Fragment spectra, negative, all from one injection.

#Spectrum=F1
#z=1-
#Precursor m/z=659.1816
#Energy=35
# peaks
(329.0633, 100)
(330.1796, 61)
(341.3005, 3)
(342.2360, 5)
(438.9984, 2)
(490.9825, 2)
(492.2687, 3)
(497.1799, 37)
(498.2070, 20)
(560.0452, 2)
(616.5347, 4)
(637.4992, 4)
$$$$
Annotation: Candidate ion formulas, none certain: C22H36N4O17P- (66% of fragment height). Observed at 1835 s.

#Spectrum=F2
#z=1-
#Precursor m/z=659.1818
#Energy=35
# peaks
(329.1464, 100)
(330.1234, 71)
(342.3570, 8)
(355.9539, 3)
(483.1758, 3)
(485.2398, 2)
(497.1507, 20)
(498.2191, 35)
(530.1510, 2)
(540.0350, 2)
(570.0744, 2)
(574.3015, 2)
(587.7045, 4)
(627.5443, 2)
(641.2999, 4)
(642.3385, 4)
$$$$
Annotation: Candidate ion formulas, none certain: C22H36N4O17P- (64% of fragment height). Observed at 1837 s.

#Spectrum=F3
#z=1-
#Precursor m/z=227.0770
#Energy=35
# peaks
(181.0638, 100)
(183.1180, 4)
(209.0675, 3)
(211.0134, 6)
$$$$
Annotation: Ion formula probably C7H15O8-. Much of the strong signal is not assigned to this ion. Observed at 1853 s.

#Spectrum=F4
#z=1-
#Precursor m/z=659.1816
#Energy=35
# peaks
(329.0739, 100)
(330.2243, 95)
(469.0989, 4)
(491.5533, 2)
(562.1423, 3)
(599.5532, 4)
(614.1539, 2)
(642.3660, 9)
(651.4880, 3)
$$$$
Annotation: Candidate ion formulas, none certain: C22H36N4O17P- (67% of fragment height). Observed at 1860 s.

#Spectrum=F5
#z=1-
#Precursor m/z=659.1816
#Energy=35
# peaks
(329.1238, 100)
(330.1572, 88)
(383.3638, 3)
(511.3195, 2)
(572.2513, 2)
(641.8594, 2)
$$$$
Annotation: Candidate ion formulas, none certain: C22H36N4O17P- (60% of fragment height). The first would be C22H37N4O17P as [M-H]-. Observed at 1864 s.

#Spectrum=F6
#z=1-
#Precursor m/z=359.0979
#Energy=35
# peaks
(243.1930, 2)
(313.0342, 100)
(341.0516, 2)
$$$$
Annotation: Ion formula probably C15H19O10-. A better scan would help confirm this. Much of the strong signal is not assigned to this ion. Observed at 1871 s.

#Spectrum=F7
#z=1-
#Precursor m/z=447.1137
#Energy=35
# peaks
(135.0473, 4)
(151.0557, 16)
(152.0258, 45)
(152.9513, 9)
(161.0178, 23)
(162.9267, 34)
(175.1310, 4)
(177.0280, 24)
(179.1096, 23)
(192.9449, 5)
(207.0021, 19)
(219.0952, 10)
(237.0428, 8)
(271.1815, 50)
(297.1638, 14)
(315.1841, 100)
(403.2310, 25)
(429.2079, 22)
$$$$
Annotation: Unknown. Observed at 1873 s.

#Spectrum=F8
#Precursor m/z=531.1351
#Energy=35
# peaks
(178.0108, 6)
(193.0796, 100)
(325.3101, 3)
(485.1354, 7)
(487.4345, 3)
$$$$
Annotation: Candidate ion formulas, none certain: C26H29O8P2- (80% of fragment height). Observed at 1874 s.

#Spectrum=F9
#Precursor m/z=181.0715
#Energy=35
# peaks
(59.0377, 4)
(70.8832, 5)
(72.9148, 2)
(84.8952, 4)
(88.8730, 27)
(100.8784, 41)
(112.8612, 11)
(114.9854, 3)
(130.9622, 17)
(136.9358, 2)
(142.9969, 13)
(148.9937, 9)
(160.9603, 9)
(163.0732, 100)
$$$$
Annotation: Ion formula probably C6H13O6-. Much of the strong signal is not assigned to this ion. Observed at 1879 s.

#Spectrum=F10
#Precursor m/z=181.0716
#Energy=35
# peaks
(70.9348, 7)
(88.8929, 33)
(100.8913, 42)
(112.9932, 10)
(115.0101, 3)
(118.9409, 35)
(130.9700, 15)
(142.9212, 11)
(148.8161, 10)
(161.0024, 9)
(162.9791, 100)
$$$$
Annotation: Ion formula probably C6H13O6-. Much of the strong signal is not assigned to this ion. Observed at 1881 s.

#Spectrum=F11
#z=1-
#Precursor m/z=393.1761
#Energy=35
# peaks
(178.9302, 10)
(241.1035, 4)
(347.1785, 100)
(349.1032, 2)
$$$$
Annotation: Ion formula probably C17H29O10-. Much of the strong signal is not assigned to this ion. Observed at 1904 s.

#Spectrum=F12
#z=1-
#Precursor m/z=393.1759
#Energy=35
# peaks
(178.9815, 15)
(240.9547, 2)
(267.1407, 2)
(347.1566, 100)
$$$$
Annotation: Ion formula probably C17H29O10-. A better scan would help confirm this. Much of the strong signal is not assigned to this ion. Observed at 1905 s.

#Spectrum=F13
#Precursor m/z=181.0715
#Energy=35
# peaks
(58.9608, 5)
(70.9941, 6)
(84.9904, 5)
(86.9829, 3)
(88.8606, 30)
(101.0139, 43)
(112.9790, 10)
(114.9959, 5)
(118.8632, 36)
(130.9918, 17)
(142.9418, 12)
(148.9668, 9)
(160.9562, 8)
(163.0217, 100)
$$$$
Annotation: Ion formula probably C6H13O6-. Much of the strong signal is not assigned to this ion. Observed at 1908 s.

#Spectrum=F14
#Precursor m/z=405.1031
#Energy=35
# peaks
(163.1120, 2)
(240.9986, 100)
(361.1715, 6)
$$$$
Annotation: Ion formula probably C16H21O12-. Another ion of the same compound would help confirm this. The spectrum may be mixed. Observed at 1926 s.
Peak assignments: 240.9986: C9H5O8- loss of C7H16O4

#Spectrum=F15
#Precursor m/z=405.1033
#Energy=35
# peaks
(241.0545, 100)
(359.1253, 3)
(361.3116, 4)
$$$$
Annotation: Ion formula probably C16H21O12-. Another ion of the same compound would help confirm this. The spectrum may be mixed. Observed at 1928 s.

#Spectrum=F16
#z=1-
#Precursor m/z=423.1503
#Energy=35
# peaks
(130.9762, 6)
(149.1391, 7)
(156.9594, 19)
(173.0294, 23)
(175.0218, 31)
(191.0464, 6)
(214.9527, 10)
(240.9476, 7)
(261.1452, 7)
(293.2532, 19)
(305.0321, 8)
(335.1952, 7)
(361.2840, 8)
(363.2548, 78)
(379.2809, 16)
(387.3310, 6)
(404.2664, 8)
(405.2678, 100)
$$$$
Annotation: Ion formula probably C17H27O12-. Much of the strong signal is not assigned to this ion. Observed at 1929 s.

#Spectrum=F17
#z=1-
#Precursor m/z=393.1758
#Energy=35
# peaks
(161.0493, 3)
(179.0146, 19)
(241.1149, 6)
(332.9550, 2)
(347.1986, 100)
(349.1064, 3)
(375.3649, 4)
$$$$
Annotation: Candidate ion formulas, none certain: C13H35N2O5P2S- (69% of fragment height). Observed at 1933 s.

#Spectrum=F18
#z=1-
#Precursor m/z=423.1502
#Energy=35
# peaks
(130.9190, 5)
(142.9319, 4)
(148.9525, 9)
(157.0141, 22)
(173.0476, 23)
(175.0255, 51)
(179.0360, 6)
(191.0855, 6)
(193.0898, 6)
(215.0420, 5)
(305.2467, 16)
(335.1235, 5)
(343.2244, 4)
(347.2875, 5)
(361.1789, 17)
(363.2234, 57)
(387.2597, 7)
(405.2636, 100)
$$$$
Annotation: Ion formula probably C17H27O12-. Much of the strong signal is not assigned to this ion. Observed at 1954 s.

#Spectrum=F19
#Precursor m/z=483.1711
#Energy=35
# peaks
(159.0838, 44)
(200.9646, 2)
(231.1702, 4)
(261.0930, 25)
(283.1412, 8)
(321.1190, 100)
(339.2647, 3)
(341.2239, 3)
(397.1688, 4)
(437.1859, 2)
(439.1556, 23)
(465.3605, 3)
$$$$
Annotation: Ion formula probably C19H31O14-. Observed at 1957 s.
Peak assignments: 261.0930: C18H13O2- | 321.1190: C13H21O9- loss of C6H10O5

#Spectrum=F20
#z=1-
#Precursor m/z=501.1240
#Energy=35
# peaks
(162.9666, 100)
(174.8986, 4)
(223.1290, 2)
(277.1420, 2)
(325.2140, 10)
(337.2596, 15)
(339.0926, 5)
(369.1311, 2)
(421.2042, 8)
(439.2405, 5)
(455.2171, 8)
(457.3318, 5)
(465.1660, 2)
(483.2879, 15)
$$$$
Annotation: Candidate ion formulas, none certain: C15H26N4O13P- (38% of fragment height). Observed at 1958 s.

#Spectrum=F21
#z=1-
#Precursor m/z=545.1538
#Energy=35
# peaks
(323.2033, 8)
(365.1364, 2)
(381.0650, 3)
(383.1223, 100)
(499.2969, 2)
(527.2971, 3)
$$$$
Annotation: Candidate ion formulas, none certain: C22H30N2O12P- (67% of fragment height). Observed at 1961 s.

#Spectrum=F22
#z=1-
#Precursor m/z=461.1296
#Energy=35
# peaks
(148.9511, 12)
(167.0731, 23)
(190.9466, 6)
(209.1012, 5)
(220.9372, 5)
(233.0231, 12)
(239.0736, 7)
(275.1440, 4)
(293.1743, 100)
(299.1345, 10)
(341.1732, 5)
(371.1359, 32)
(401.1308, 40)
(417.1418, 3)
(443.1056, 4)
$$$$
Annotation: Ion formula probably C19H25O13-. Observed at 1966 s.

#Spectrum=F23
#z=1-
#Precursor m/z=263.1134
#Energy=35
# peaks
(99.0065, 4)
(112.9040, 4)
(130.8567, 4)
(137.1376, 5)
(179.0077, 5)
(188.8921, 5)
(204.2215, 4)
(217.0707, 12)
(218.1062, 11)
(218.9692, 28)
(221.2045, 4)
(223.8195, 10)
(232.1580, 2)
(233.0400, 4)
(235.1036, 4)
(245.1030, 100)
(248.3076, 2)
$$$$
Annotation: Ion formula probably C11H19O7-. Observed at 1977 s.
Peak assignments: 245.1030: C11H17O6- loss of H2O

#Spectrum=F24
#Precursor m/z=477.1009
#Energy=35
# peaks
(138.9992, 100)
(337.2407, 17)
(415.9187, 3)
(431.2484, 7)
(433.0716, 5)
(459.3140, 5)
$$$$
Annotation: Candidate ion formulas, none certain: C17H21N2O14- (31% of fragment height). Observed at 1978 s.

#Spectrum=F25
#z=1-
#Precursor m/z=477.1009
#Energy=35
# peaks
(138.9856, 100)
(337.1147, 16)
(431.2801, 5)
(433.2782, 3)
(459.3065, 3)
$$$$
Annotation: Candidate ion formulas, none certain: C18H25N2O9S2- (64% of fragment height). Observed at 1980 s.

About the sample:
Listed for the study as a whole: Petroselinum crispum, blank sample
MS platform: LTQ-FT (Thermo Fisher Scientific)
Sample: tissue: root; cultivar: Paramount; organism: Petroselinum crispum; treatment: cultivation shelf grown, 15N labeled
Study: LC-MS analysis of parsley
Accession: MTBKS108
